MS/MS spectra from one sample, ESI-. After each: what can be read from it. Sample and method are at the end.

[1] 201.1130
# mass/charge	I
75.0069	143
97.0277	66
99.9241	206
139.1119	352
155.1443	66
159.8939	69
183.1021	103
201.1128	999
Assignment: Best ion formula, uncertain: C10H17O4-. A better scan would help confirm this. The spectrum may be mixed. RT 208 s. Energy setting: 25.

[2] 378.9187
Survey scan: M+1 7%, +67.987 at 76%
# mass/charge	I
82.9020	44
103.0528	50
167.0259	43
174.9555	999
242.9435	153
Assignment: Likely inorganic or metal-containing ion. RT 209 s. Energy setting: 25.

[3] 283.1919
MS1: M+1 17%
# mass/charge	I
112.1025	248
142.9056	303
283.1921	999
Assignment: Best ion formula, uncertain: C16H27O4-. A better scan would help confirm this. RT 210 s. Energy setting: 25.

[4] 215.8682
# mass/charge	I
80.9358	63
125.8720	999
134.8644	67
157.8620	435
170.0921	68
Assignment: Likely inorganic or metal-containing ion. A better scan would help confirm this. RT 210 s. Energy setting: 25.

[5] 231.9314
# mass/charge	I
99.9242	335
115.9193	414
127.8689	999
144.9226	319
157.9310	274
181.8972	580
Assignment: Likely inorganic or metal-containing ion. RT 210 s. Energy setting: 25.

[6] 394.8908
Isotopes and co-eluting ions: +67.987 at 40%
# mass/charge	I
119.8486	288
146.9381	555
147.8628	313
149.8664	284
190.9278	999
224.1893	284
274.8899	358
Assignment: Likely inorganic or metal-containing ion. RT 210 s. Energy setting: 25.

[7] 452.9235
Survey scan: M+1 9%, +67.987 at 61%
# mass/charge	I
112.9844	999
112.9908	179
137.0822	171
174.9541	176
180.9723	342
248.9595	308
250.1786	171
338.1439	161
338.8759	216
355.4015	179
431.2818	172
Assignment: Likely inorganic or metal-containing ion. RT 211 s. Energy setting: 25.

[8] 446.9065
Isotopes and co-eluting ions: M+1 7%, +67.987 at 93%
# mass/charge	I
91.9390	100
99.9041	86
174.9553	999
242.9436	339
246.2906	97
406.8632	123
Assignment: Likely inorganic or metal-containing ion. RT 211 s. Energy setting: 25.

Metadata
Organism: Homo sapiens
Acquired on: Thermo Q Exactive Orbitrap
This injection: material: renal cancer cells; genotype: STBD1 knockdown (shSTBD1); strain: RCC4; medium: DMEM with 10% fetal bovine serum; method: negative ion mode; extract: methanol-chloroform lipid extraction
Study: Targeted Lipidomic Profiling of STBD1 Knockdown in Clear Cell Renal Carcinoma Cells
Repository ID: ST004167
